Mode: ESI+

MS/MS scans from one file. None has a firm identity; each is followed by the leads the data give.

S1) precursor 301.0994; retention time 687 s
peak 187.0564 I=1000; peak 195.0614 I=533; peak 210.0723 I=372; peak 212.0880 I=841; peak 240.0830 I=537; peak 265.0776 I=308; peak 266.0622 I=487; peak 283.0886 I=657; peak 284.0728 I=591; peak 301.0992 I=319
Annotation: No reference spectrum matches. Formula: undetermined. Precursor loses NH3 to 284.0728, H2O to 283.0886, H2O + NH3 to 266.0622, 2 H2O to 265.0776.

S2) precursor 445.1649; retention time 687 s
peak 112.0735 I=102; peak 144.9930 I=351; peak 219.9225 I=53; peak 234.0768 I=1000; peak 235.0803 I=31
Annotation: Best ion formula, uncertain: C14H34N2NaO8S2+.
Peak assignments: m/z 112.0735 C4H11NNaO+

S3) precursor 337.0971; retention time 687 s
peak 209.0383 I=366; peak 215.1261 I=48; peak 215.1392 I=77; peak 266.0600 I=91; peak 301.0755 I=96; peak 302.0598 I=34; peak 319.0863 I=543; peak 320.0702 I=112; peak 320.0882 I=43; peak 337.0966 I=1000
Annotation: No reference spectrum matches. Formula candidates: C22H13N2O2+, score 0.89; C14H17N4O4S+, score 0.11. If right, neutral C22H12N2O2, [M+H]+. Precursor loses NH3 to 320.0702, H2O to 319.0863, 2 H2O to 301.0755.
